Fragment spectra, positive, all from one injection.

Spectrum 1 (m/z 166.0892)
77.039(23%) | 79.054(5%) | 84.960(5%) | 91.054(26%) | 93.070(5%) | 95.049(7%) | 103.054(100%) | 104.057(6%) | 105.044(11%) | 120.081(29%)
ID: [M+H]+ of C9H11NO2; a weak lead is Phenylalanine, NC(Cc1ccccc1)C(=O)O or something close to it. (p = 0.54). RT 0.5 min.
Structure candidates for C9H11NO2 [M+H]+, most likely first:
- Phenylalanine, NC(Cc1ccccc1)C(=O)O (0.36)
- none of these (0.64)
Assigned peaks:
- 77.039 C6H5+
- 79.054 C6H7+
- 91.054 C7H7+
- 93.070 C7H9+
- 95.049 C6H7O+
- 103.054 C8H7+
- 120.081 C8H10N+

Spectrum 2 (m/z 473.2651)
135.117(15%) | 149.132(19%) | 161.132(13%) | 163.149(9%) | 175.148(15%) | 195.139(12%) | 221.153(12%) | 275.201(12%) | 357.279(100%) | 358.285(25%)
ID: [M+H]+ of C24H40O7S; probably Ursodeoxycholic acid 3-sulfate, CC(CCC(=O)O)C1CCC2C3C(O)CC4CC(OS(=O)(=O)O)CCC4(C)C3CCC12C or a near isomer. Likely class: Steroids and steroid derivatives. (p = 0.72). RT 5.1 min.
Assigned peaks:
- 135.117 C10H15+
- 149.132 C11H17+
- 161.132 C12H17+
- 175.148 C13H19+
- 195.139 C12H19O2+
- 357.279 C21H41O2S+

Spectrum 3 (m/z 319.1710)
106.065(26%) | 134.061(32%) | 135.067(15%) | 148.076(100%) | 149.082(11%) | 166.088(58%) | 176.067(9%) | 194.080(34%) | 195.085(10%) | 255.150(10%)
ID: Likely formula C17H22N2O4 ([M+H]+, ion C17H23N2O4+). (p = 0.86). RT 3.9 min.
Assigned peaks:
- 106.065 C7H8N+
- 148.076 C9H10NO+
- 194.080 C10H12NO3+
- 255.150 C16H19N2O+

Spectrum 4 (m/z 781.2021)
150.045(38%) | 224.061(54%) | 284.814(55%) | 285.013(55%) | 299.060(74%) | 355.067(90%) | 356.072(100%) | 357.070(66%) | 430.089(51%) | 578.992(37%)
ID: Likely siloxane background ion. This scan alone may not settle the call. (p = 0.93). RT 9.9 min.

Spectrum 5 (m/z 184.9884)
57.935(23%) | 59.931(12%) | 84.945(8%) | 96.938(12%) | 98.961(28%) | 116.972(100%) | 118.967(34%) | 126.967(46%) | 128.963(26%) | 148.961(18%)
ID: Likely inorganic or metal-containing ion. (p = 0.80). RT 12.2 min.

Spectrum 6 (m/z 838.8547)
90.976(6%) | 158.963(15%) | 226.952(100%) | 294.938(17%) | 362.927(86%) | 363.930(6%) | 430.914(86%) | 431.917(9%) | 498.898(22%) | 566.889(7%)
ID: Likely salt cluster ion: C12H8O20F6Na11+. (p = 0.89). RT 12.1 min.

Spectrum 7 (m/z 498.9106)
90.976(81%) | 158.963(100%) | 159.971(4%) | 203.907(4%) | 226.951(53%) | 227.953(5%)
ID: Likely inorganic or metal-containing ion. (p = 0.80). RT 12.2 min.

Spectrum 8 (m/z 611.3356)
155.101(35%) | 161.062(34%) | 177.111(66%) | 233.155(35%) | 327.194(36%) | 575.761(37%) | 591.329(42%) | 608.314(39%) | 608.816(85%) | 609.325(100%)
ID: Best ion formula, uncertain: C33H45N4O7+. The selected precursor is its M+2 isotope peak. RT 3.8 min.

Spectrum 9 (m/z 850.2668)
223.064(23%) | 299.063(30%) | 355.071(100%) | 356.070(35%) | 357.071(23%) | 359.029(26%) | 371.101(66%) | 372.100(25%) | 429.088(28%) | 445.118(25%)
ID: Likely siloxane background ion. (p = 0.95). RT 10.4 min.

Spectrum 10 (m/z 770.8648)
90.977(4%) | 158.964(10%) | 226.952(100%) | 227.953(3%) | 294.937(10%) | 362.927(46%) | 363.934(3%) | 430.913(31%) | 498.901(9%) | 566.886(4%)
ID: Likely salt cluster ion: C11H7O18F6Na10+. (p = 0.90). RT 12.1 min.

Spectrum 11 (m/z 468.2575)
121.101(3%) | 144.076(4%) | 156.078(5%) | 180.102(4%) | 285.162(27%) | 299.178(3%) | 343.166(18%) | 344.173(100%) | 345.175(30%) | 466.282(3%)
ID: Best ion formula, uncertain: C31H34NO3+. Possibly formed in the source. (p = 0.71). RT 3.9 min.
Assigned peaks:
- 285.162 C22H21+
- 343.166 C24H23O2+

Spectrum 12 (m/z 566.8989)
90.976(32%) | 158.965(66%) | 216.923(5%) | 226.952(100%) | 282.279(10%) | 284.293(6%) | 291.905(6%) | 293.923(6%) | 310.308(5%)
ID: Likely inorganic or metal-containing ion. (p = 0.80). RT 12.1 min.

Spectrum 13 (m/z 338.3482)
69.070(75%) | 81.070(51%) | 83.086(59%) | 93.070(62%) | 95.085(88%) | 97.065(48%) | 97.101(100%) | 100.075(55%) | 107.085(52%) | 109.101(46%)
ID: Likely formula C22H43NO ([M+H]+, ion C22H44NO+). (p = 0.72). RT 10.2 min.
Assigned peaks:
- 69.070 C5H9+
- 81.070 C6H9+
- 83.086 C6H11+
- 93.070 C7H9+
- 95.085 C7H11+
- 97.065 C6H9O+
- 97.101 C7H13+
- 100.075 C5H10NO+
- 107.085 C8H11+
- 109.101 C8H13+

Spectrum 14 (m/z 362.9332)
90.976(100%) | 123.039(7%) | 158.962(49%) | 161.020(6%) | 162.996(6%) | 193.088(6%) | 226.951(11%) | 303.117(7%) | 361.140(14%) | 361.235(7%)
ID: Likely inorganic or metal-containing ion. (p = 0.80). RT 11.9 min.

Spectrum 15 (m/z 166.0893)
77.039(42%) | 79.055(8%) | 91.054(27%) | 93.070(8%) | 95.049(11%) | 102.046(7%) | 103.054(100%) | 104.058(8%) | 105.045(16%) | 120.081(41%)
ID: [M+H]+ of C9H11NO2, probably Phenylalanine, NC(Cc1ccccc1)C(=O)O. Likely class: Carboxylic acids and derivatives. (p = 0.87). RT 0.5 min.
Structure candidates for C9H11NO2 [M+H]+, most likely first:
- Phenylalanine, NC(Cc1ccccc1)C(=O)O (0.87)
- none of these (0.13)
Assigned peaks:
- 77.039 C6H5+ phenyl
- 79.055 C6H7+
- 91.054 C7H7+ benzyl/tropylium
- 93.070 C7H9+
- 95.049 C6H7O+
- 103.054 C8H7+
- 120.081 C8H10N+ phenylalanine immonium

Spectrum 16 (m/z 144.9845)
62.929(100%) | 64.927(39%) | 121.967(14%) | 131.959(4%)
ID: Likely inorganic or metal-containing ion. (p = 0.80). RT 12.1 min.

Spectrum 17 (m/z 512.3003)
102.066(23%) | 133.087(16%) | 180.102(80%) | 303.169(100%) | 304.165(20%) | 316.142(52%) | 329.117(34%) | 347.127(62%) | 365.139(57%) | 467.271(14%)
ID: Best ion formula, uncertain: C23H47NO9P+. This spectrum alone may not be enough to confirm it. (p = 0.50). RT 5.3 min.
Assigned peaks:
- 180.102 C10H14NO2+
- 303.169 C15H28O4P+
- 304.165 C14H27NO4P+
- 467.271 C22H44O8P+

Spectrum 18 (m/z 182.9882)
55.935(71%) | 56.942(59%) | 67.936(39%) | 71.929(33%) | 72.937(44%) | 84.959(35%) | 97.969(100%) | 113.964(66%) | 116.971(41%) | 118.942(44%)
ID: Likely inorganic or metal-containing ion. (p = 0.80). RT 12.3 min.

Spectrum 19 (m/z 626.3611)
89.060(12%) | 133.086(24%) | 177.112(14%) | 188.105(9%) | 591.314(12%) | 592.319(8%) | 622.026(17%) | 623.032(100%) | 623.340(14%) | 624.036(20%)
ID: Best ion formula, uncertain: C34H49N4O7+. The selected precursor is its M+1 isotope peak. RT 4.1 min.

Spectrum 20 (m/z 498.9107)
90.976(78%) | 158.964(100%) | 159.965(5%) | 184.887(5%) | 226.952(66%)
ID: Likely inorganic or metal-containing ion. (p = 0.80). RT 12.1 min.

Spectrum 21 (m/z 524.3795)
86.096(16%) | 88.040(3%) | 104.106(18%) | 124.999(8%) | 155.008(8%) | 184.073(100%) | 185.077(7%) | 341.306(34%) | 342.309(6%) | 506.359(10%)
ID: Best ion formula, uncertain: C26H55NO7P+. This scan alone may not settle the call. (p = 0.72). RT 7.1 min.
Assigned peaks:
- 86.096 C5H12N+
- 104.106 C5H14NO+
- 124.999 C2H6O4P+
- 155.008 C3H8O5P+
- 506.359 C26H53NO6P+

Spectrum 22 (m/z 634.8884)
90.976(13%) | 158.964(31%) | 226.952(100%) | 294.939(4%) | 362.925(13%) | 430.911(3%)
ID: Likely inorganic or metal-containing ion. (p = 0.80). RT 12.1 min.

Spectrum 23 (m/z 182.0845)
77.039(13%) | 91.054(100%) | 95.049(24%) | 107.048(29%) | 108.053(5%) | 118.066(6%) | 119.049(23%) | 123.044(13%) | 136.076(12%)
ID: [M+H]+ of C9H11NO3; best candidate, uncertain: Tyrosine, NC(Cc1ccc(O)cc1)C(=O)O. Likely class: Carboxylic acids and derivatives. (p = 0.63). RT 0.3 min.
Structure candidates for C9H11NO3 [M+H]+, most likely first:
- Tyrosine, NC(Cc1ccc(O)cc1)C(=O)O (0.63)
- none of these (0.37)
Assigned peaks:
- 77.039 C6H5+
- 91.054 C7H7+
- 95.049 C6H7O+
- 107.048 C7H7O+
- 118.066 C8H8N+
- 119.049 C8H7O+
- 123.044 C7H7O2+
- 136.076 C8H10NO+

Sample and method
Species: Homo sapiens
Instrument: maXis
Preparation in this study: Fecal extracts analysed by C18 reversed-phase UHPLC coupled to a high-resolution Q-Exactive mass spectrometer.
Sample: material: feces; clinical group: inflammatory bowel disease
Study: IBD Severity Part 2 Human Samples
Repository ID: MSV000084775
